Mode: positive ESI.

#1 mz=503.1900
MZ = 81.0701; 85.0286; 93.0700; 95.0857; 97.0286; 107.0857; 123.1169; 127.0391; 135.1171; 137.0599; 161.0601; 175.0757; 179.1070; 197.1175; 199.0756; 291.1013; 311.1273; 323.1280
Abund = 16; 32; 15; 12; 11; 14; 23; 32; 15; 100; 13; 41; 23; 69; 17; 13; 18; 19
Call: [M+H-H2O]+ of C26H32O11; a weak lead is Dehydrodiconiferyl alcohol 4-O-beta-D-glucopyranoside, COc1cc(C2Oc3c(OC)cc(C=CCO)cc3C2CO)ccc1OC1OC(CO)C(O)C(O)C1O or something close to it. This scan alone may not settle the call. Estimated probability 0.56. Elutes at 8.7 min.
Chance of each structure for C26H32O11 [M+H-H2O]+: Dehydrodiconiferyl alcohol 4-O-beta-D-glucopyranoside, COc1cc(C2Oc3c(OC)cc(C=CCO)cc3C2CO)ccc1OC1OC(CO)C(O)C(O)C1O 0.36; not listed 0.64
Fragment ions: 81.0701 C6H9+; 85.0286 C4H5O2+; 93.0700 C7H9+; 95.0857 C7H11+; 97.0286 C5H5O2+; 107.0857 C8H11+; 123.1169 C9H15+; 127.0391 C6H7O3+; 135.1171 C10H15+; 137.0599 C8H9O2+; 161.0601 C10H9O2+; 175.0757 C11H11O2+; 179.1070 C11H15O2+; 197.1175 C11H17O3+; 199.0756 C13H11O2+; 291.1013 C19H15O3+; 311.1273 C19H19O4+; 323.1280 C20H19O4+

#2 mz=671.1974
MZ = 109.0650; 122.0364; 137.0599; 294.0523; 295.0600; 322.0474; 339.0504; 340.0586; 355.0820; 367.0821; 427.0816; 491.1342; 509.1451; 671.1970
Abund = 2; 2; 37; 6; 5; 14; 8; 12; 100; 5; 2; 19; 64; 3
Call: Ion C33H35O15+, likely [M+H]+ of C33H34O15; structure open. Estimated probability 0.86. Elutes at 8.7 min.
Fragment ions: 137.0599 C8H9O2+; 295.0600 C17H11O5+; 322.0474 C18H10O6+•; 339.0504 C18H11O7+; 340.0586 C18H12O7+•; 355.0820 C19H15O7+; 367.0821 C20H15O7+; 491.1342 C27H23O9+; 509.1451 C27H25O10+; 671.1970 C33H35O15+ precursor

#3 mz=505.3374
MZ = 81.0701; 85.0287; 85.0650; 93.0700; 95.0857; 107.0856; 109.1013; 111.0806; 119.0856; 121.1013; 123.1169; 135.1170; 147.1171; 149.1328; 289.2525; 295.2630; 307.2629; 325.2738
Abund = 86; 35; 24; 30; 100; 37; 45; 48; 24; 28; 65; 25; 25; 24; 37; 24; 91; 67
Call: Ion C27H45N4O5+, likely [M+H]+ of C27H44N4O5; structure open. This scan alone may not settle the call. Estimated probability 0.75. Elutes at 8.7 min.
Chance of each structure for C27H44N4O5 [M+H]+: CC(C)CC(N)C(=O)NC(CC(C)C)C(=O)NC(CC(C)C)C(=O)NC(Cc1ccccc1)C(=O)O 0.11; CCC(C)C(N)C(=O)NC(C(=O)NC(C(=O)NC(Cc1ccccc1)C(=O)O)C(C)CC)C(C)CC 0.05; not listed 0.84
Fragment ions: 81.0701 C6H9+; 85.0287 C4H5O2+; 85.0650 C5H9O+; 93.0700 C7H9+; 95.0857 C7H11+; 107.0856 C8H11+; 109.1013 C8H13+; 111.0806 C7H11O+; 119.0856 C9H11+; 121.1013 C9H13+; 123.1169 C9H15+; 135.1170 C10H15+; 147.1171 C11H15+; 149.1328 C11H17+; 289.2525 C20H33O+; 295.2630 C19H35O2+; 307.2629 C20H35O2+; 325.2738 C20H37O3+

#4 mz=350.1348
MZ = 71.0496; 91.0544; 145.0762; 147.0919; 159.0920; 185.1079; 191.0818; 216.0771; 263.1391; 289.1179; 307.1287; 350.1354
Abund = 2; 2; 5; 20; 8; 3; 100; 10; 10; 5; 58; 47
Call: Ion C16H20N3O6+, likely [M+H]+ of C16H19N3O6; structure open. Estimated probability 0.76. Elutes at 8.7 min.
Fragment ions: 145.0762 C9H9N2+; 147.0919 C9H11N2+; 159.0920 C10H11N2+; 191.0818 C10H11N2O2+; 216.0771 C11H10N3O2+; 263.1391 C14H19N2O3+ loss of C2HNO3; 289.1179 C15H17N2O4+ loss of CH3NO2; 307.1287 C15H19N2O5+ loss of HNCO; 350.1354 C16H20N3O6+ precursor

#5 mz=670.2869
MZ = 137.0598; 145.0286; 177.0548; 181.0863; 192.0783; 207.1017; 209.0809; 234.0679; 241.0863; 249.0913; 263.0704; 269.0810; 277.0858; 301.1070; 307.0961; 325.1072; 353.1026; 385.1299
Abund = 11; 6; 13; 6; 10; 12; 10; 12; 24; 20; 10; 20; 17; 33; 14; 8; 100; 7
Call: Ion C35H44NO12+, likely [M+NH4]+ of C35H40O12; structure open. Estimated probability 0.78. Elutes at 8.6 min.
Fragment ions: 137.0598 C8H9O2+; 145.0286 C9H5O2+; 177.0548 C10H9O3+; 181.0863 C10H13O3+; 207.1017 C12H15O3+; 209.0809 C11H13O4+; 234.0679 C16H10O2+•; 241.0863 C15H13O3+; 249.0913 C17H13O2+; 263.0704 C17H11O3+; 269.0810 C16H13O4+; 277.0858 C18H13O3+; 301.1070 C17H17O5+; 307.0961 C19H15O4+; 325.1072 C19H17O5+; 353.1026 C20H17O6+; 385.1299 C21H21O7+

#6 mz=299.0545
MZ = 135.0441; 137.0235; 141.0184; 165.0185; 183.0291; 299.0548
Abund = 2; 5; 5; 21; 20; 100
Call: Ion formula probably C16H11O6+. Possibly formed in the source. Estimated probability 0.67. Elutes at 8.8 min.
Fragment ions: 135.0441 C8H7O2+; 137.0235 C7H5O3+; 141.0184 C6H5O4+; 165.0185 C8H5O4+; 183.0291 C8H7O5+; 299.0548 C16H11O6+ precursor

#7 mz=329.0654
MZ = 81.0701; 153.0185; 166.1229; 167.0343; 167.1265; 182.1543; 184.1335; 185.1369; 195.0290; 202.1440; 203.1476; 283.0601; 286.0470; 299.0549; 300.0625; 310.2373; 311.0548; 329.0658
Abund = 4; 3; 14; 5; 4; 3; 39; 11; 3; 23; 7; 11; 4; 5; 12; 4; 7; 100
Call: Composition C17H13O7+; not identified further. Possibly formed in the source. Elutes at 8.7 min.

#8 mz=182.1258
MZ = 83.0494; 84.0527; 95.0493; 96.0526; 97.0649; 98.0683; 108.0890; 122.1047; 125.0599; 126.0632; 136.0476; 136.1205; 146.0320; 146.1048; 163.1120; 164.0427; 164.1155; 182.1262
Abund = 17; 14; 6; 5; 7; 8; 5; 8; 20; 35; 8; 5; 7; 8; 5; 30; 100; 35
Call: Composition C11H17O2+; not identified further. The selected precursor is its M+1 isotope peak. Elutes at 8.6 min.

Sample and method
Organism listed for the study: Solanum lycopersicum
MS platform: Q Exactive
Extract: methanol-water (1:1)
Method: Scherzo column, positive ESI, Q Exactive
Project: Tomato Endophyte Positive Mode
